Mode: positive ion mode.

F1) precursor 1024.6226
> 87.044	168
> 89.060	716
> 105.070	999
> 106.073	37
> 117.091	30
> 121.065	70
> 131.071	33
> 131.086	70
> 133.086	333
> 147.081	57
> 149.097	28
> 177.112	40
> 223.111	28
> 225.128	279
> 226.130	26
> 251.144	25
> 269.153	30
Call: Low-mass fragments fit 133.086 C6H13O3+, 131.086 C10H11+, 105.070 C8H9+, 89.060 C4H9O2+, 87.044 C4H7O2+. No formula scored well. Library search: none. tR 358 s.

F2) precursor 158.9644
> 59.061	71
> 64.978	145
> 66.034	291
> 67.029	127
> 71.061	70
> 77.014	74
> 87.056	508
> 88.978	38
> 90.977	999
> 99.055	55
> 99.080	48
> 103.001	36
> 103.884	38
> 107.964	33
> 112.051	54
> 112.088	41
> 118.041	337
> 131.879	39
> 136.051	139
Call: No formula scored well. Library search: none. tR 599 s.

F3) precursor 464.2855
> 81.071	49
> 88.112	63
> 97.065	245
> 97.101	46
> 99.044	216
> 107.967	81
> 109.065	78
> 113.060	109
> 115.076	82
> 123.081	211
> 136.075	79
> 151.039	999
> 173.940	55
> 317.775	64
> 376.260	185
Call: Low-mass fragments fit 115.076 C6H11O2+, 113.060 C6H9O2+, 109.065 C7H9O+, 99.044 C5H7O2+, 97.065 C6H9O+. No formula scored well. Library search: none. tR 292 s.

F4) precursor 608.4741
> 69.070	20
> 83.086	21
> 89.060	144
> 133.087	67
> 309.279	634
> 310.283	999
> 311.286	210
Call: Likely formula C32H62O9 ([M+NH4]+, ion C32H66NO9+). Some main peaks are unassigned, so the spectrum may be mixed. tR 448 s.

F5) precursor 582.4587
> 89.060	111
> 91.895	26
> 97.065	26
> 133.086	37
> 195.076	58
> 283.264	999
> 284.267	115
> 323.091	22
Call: Likely CCCCCCCCCCCCCCCC(=O)OCCOCCOCCOCCOCCOCCOCCO or a close isomer (C30H60O9, [M+NH4]+). Likely class: Fatty Acyls. tR 443 s.
Possible structures for C30H60O9 [M+NH4]+ (probability): 73% CCCCCCCCCCCCCCCC(=O)OCCOCCOCCOCCOCCOCCOCCO; 27% not listed

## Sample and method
Sample origin: Homo sapiens
Acquired on: Q Exactive
Preparation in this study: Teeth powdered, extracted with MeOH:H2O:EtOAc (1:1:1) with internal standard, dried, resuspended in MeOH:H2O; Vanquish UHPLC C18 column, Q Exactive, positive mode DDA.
Material: tooth crown (enamel and dentin)
Method: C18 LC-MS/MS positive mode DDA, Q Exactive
Treatment: peroxymonosulfate bleaching
Data set: phase 3 300 human teeth samples
Accession: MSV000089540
